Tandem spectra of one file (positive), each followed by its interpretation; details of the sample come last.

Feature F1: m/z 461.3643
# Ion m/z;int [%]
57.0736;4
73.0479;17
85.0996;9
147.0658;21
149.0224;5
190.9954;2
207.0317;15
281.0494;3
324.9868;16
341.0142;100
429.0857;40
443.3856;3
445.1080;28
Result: Reads as siloxane background ion. Elutes at 10.1 min.

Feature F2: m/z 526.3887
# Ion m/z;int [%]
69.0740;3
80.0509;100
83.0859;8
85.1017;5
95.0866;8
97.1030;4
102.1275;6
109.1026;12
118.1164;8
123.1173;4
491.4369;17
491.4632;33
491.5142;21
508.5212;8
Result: Fragments with one fitting formula: 109.1026 C8H13+, 102.1275 C6H16N+, 95.0866 C7H11+, 85.1017 C6H13+, 83.0859 C6H11+, 80.0509 C5H6N+. No formula scored well. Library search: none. Elutes at 10.1 min.

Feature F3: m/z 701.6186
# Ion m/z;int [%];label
105.0705;2;
131.0862;2;
355.2984;6;
367.3005;2;
384.3257;49;C26H42NO+
401.3518;41;C26H45N2O+
665.5947;100;C44H77N2O2+ loss of 2 H2O
666.5952;4;
683.6055;23;C44H79N2O3+ loss of H2O
701.6163;33;C44H81N2O4+ precursor
Result: [M+H]+ of C44H80N2O4; a weak lead is CCCCCCC(O)CCCCCCCCCCC(=O)NCc1cccc(CNC(=O)CCCCCCCCCCC(O)CCCCCC)c1 or something close to it. Elutes at 10.0 min.
Structure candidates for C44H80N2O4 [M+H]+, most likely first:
- 55% CCCCCCC(O)CCCCCCCCCCC(=O)NCc1cccc(CNC(=O)CCCCCCCCCCC(O)CCCCCC)c1
- 5% CCCCCCC(O)CCCCCCCCCCC(=O)NCc1ccc(CNC(=O)CCCCCCCCCCC(O)CCCCCC)cc1
- 40% other

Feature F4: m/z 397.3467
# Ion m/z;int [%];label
81.0706;6;C6H9+
83.0854;3;
91.0553;4;
95.0858;9;C7H11+
97.1009;5;C7H13+
109.1010;7;C8H13+
111.1170;3;
121.0643;100;C8H9O+
123.1166;4;C9H15+
135.0789;6;
147.0795;12;C10H11O+
161.0949;10;
175.1097;4;
397.3445;15;C28H45O+ precursor
Result: Ion C28H45O+, likely [M+H]+ of C28H44O; structure open. Elutes at 10.2 min.
Structure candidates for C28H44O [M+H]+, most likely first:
- 10% CC(C)C(C)CCC(C)C1CCC2C3CCC4=CC(=O)C=CC4(C)C3CCC12C (in silico)
- 6% CCC(CCC(C)C1CCC2C1CCC1C2CCC2=CC(=O)C=CC21C)C(C)C
- 84% other

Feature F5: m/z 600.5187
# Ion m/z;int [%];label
109.1005;12;C8H13+
309.2382;14;
313.2614;18;
313.2767;29;C19H37O3+
314.2682;17;C18H36NO3+
411.3505;20;C25H47O4+
547.4293;18;
547.4753;100;C35H63O4+ loss of 2 H2O + NH3
564.5210;23;
565.4614;16;
565.4788;26;
582.5051;12;
583.5312;37;
600.5130;37;
Result: Best ion formula, uncertain: C35H70NO6+. Elutes at 10.0 min.

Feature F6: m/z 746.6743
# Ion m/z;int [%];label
131.0856;2;
355.3008;4;
367.2933;3;
383.1334;2;
384.3271;44;C26H42NO+
401.3534;29;C26H45N2O+
665.5951;100;C44H77N2O2+ loss of C2H11NO2
666.5984;4;
683.6057;20;C44H79N2O3+ loss of C2H9NO
693.6184;7;
701.6171;53;C44H81N2O4+ loss of C2H7N
746.6694;10;
Result: Best ion formula, uncertain: C46H88N3O4+. This ion alone may not settle the call. Elutes at 10.0 min.

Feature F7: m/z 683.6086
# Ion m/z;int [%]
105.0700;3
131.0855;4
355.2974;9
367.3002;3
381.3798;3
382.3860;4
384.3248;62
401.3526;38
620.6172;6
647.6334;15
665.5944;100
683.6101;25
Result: Neutral losses: HCl to 647.6334. Candidate ion formulas, none certain: C44H79N2O3+ (score 0.46, explains 77%). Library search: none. Elutes at 10.1 min.

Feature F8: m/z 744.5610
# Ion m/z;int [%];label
292.2630;18;C19H34NO+
310.2736;11;C19H36NO2+
355.2963;14;
384.3283;81;C26H42NO+
386.3301;13;
401.3506;30;
546.4955;31;
564.4980;100;C35H66NO4+
665.5937;20;
667.5944;29;
685.6202;12;
708.5504;17;
726.5510;81;C41H76NO9+ loss of H2O
744.5609;20;C41H78NO10+ precursor
Result: A weak lead: HexCer 35:2;O4, C41H77NO10, [M+H]+. Elutes at 10.0 min.

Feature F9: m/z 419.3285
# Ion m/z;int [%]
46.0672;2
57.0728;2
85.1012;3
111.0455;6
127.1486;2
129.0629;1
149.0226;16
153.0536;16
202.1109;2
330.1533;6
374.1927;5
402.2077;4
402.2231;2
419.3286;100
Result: Best ion formula, uncertain: C28H44NaO+. This ion alone may not settle the call. Elutes at 10.2 min.

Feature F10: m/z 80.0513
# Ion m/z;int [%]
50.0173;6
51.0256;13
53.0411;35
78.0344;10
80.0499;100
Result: The ion is C5H6N+. Elutes at 10.0 min.

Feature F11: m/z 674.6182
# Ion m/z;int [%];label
123.1261;7;
358.3081;36;
375.3279;7;C25H43O2+
375.3423;8;
384.3270;16;C21H42N3O3+
393.3091;9;C23H41N2O3+
401.3603;16;
621.4771;15;
639.5439;46;
639.5845;100;C42H75N2O2+ loss of H2O + NH3
656.4835;8;
657.4874;16;
657.5712;9;
657.5966;13;C42H77N2O3+ loss of NH3
Result: Best ion formula, uncertain: C42H80N3O3+. This ion alone may not settle the call. Elutes at 10.0 min.

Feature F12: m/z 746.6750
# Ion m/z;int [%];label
355.2963;4;C20H39N2O3+
367.3001;3;
384.3257;39;
401.3507;35;
665.5477;2;
665.5961;100;C44H77N2O2+ loss of C2H11NO2
683.6088;21;C44H79N2O3+ loss of C2H9NO
683.6684;2;
693.6334;3;
701.6189;43;C44H81N2O4+ loss of C2H7N
711.6500;4;
723.6031;53;
Result: Best ion formula, uncertain: C46H88N3O4+. This ion alone may not settle the call. Elutes at 9.9 min.

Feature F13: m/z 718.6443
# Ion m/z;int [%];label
355.3021;4;C25H39O+
384.3266;38;
401.3519;31;C26H45N2O+
665.5941;100;C44H77N2O2+ loss of 2 H2O + NH3
666.5883;2;
683.6061;21;C44H79N2O3+ loss of H2O + NH3
701.6180;38;C44H81N2O4+ loss of NH3
Result: Ion C44H84N3O4+, likely [M+NH4]+ of C44H80N2O4; structure open. Elutes at 10.0 min.
Structure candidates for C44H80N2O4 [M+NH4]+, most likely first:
- 30% CCCCCCC(O)CCCCCCCCCCC(=O)NCc1cccc(CNC(=O)CCCCCCCCCCC(O)CCCCCC)c1
- 8% CCCCCCC(O)CCCCCCCCCCC(=O)NCc1ccc(CNC(=O)CCCCCCCCCCC(O)CCCCCC)cc1
- 62% other

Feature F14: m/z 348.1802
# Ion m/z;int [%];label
55.0237;7;
79.0548;4;
91.0616;5;
105.0696;41;C8H9+
107.0505;57;C7H7O+
121.0657;17;C8H9O+
133.0657;100;C9H9O+
145.0626;8;
147.0777;16;
159.0791;8;
163.0762;29;C10H11O2+
181.0821;31;
207.0946;17;
239.1041;10;
Result: Ion C19H26NO5+, likely [M+NH4]+ of C19H22O5; structure open. Elutes at 10.0 min.
Structure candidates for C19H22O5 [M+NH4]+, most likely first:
- 18% OCC(O)COc1ccc(Cc2ccc(OCC3CO3)cc2)cc1
- 6% OCC(O)COc1ccccc1Cc1ccccc1OCC1CO1
- 5% OCC(O)COc1ccccc1Cc1ccc(OCC2CO2)cc1
- 71% other

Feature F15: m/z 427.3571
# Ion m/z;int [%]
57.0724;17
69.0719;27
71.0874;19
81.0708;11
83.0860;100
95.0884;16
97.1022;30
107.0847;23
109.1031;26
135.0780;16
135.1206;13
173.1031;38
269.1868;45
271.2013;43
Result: Fragments with one fitting formula: 97.1022 C7H13+, 83.0860 C6H11+, 81.0708 C6H9+. Candidate ion formulas, none certain: C24H47N2O4+ (score 0.09, explains 58%). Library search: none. Elutes at 10.0 min.

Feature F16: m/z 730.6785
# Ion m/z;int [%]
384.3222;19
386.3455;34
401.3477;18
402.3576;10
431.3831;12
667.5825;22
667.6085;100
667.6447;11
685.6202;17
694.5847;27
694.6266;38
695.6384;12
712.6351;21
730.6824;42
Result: Neutral losses: H2O + NH3 to 695.6384, C2H7N to 685.6202. Candidate ion formulas, none certain: C47H88NO4+ (score 0.11, explains 67%). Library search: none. Elutes at 10.1 min.

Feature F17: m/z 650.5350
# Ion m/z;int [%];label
85.1004;5;C6H13+
133.1013;5;C10H13+
189.1584;8;
241.1972;5;C18H25+
287.2389;23;C20H31O+
311.2604;76;C19H35O3+
329.2781;11;
339.2852;5;C19H40NaO3+
361.2754;21;C21H38NaO3+
597.4517;5;
597.4727;9;
597.4985;33;
615.4939;100;
633.4479;6;
Result: Best ion formula, uncertain: C37H73NNaO6+. This ion alone may not settle the call. Elutes at 10.0 min.

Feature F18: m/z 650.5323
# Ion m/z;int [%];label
109.1000;5;C8H13+
153.1283;4;C10H17O+
185.1329;4;C14H17+
261.2184;4;
311.2674;6;
335.2589;16;C21H35O3+
337.2772;27;
339.2894;21;C21H39O3+
489.3266;5;
597.4878;25;C39H65O4+ loss of 2 H2O + NH3
597.5125;4;
615.4535;10;
615.4971;100;C39H67O5+ loss of H2O + NH3
633.4803;6;
Result: Best ion formula, uncertain: C39H72NO6+. Elutes at 9.9 min.

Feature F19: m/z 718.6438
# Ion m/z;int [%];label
355.3009;5;C25H39O+
367.3019;2;
384.3273;39;C26H42NO+
401.3538;35;C26H45N2O+
665.5956;100;C44H77N2O2+ loss of 2 H2O + NH3
666.5995;2;
683.6068;24;C44H79N2O3+ loss of H2O + NH3
701.6169;46;C44H81N2O4+ loss of NH3
Result: Ion C44H84N3O4+, likely [M+NH4]+ of C44H80N2O4; structure open. Elutes at 10.0 min.
Structure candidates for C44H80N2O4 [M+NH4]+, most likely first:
- 30% CCCCCCC(O)CCCCCCCCCCC(=O)NCc1cccc(CNC(=O)CCCCCCCCCCC(O)CCCCCC)c1
- 8% CCCCCCC(O)CCCCCCCCCCC(=O)NCc1ccc(CNC(=O)CCCCCCCCCCC(O)CCCCCC)cc1
- 62% other

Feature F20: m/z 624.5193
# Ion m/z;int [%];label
121.1016;11;C9H13+
133.0998;7;
147.1183;8;C11H15+
311.2611;26;C19H35O3+
313.2753;8;C19H37O3+
337.2673;18;
424.3553;9;
571.4637;7;
571.5135;9;
588.4853;7;
589.4573;28;
589.4843;100;C37H65O5+ loss of H2O + NH3
606.4800;7;
606.5394;47;
Result: Best ion formula, uncertain: C37H70NO6+. Elutes at 10.0 min.

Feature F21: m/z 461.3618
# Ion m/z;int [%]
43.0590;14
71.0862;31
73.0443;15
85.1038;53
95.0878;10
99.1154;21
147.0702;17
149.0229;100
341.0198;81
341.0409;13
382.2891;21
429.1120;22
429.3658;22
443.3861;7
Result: Ion C29H49O4+, likely [M+H]+ of C29H48O4; structure open. Elutes at 10.1 min.

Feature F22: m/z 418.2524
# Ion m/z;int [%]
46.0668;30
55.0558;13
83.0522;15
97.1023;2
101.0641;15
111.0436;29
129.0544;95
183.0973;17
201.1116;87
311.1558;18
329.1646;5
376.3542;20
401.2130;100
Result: Fragments with one fitting formula: 55.0558 C4H7+, 46.0668 C2H8N+. No formula scored well. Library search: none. Elutes at 10.1 min.

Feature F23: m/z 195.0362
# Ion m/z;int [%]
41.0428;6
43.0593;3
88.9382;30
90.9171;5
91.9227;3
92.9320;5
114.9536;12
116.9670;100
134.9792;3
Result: Reads as inorganic or metal-containing ion. Elutes at 9.9 min.

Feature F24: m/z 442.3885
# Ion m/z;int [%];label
57.0735;35;
59.0510;14;
71.0871;60;C5H11+
81.0700;25;C6H9+
83.0872;8;C6H11+
85.1013;60;C6H13+
88.9366;6;
97.1012;3;
99.0834;3;
109.0644;31;C7H9O+
127.0779;14;
127.1481;30;C9H19+
155.0708;100;C8H11O3+
281.2182;26;
Result: [M+NH4]+ of C26H48O4; best candidate, uncertain: DINCH, CC(C)CCCCCCOC(=O)C1CCCCC1C(=O)OCCCCCCC(C)C. Class: Fatty Acyls. Elutes at 10.0 min.
Structure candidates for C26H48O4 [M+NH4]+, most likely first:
- 63% DINCH, CC(C)CCCCCCOC(=O)C1CCCCC1C(=O)OCCCCCCC(C)C
- 10% bis(3,5,5-trimethylhexyl) cyclohexane-1,2-dicarboxylate, CC(CCOC(=O)C1CCCCC1C(=O)OCCC(C)CC(C)(C)C)CC(C)(C)C
- 5% dinonyl cyclohexane-1,2-dicarboxylate, CCCCCCCCCOC(=O)C1CCCCC1C(=O)OCCCCCCCCC
- 4% bis(2,6-dimethylheptyl) cyclohexane-1,2-dicarboxylate, CC(C)CCCC(C)COC(=O)C1CCCCC1C(=O)OCC(C)CCCC(C)C
- 4% bis(4-methyloctyl) (1R,2S)-cyclohexane-1,2-dicarboxylate, CCCCC(C)CCCOC(=O)C1CCCCC1C(=O)OCCCC(C)CCCC
- 14% other

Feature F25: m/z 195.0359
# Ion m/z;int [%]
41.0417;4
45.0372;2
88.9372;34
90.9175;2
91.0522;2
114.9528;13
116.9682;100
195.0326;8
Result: Reads as inorganic or metal-containing ion. Elutes at 10.0 min.

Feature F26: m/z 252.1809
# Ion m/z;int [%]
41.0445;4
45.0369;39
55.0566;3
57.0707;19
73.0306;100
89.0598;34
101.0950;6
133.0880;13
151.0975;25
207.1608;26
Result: The ion is C11H26NO5+. Some main peaks are unassigned, so the spectrum may be mixed. Elutes at 9.9 min.

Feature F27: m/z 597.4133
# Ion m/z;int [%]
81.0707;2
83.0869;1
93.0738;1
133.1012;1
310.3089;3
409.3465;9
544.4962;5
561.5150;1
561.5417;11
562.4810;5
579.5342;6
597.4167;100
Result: The ion is C35H58NaO6+. This ion alone may not settle the call. Elutes at 10.1 min.

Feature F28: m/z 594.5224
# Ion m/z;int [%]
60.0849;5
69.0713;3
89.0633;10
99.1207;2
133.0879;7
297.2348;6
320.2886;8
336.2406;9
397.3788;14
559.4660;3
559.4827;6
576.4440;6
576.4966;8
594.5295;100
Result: Neutral losses: H2O + NH3 to 559.4827. Fragments with one fitting formula: 69.0713 C5H9+. No formula scored well. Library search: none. Elutes at 10.0 min.

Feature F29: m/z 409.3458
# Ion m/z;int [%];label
55.0556;16;C4H7+
57.0710;8;C4H9+
69.0706;19;C5H9+
81.0697;14;C6H9+
83.0857;100;C6H11+
95.0859;7;C7H11+
97.1012;12;C7H13+
109.1005;6;C8H13+
121.0644;50;C8H9O+
135.0786;4;
135.1164;9;C10H15+
147.0791;7;
325.2512;4;C23H33O+ loss of C6H12
409.3445;20;C29H45O+ precursor
Result: [M+H]+ of C29H44O; best candidate, uncertain: CCC(C=CC(C)C1CCC2C3CCC4=CC(=O)C=CC4(C)C3CCC12C)C(C)C. Class: Steroids and steroid derivatives. Elutes at 10.2 min.
Structure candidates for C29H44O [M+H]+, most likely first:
- 58% CCC(C=CC(C)C1CCC2C3CCC4=CC(=O)C=CC4(C)C3CCC12C)C(C)C
- 6% CCC(C=CC(C)C1CCC2C3CC(=O)C4=CC=CCC4(C)C3CCC12C)C(C)C
- 5% CCC(C=CC(C)C1CCC2C3CCC4=CC=CC(=O)C4(C)C3CCC12C)C(C)C
- 31% other

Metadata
Source given for the study: unidentified soil organisms
Instrument: TripleTOF 5600
Method: positive mode, TripleTOF 5600
Material: soil
Project: Nitrogen deposition soil samples
MassIVE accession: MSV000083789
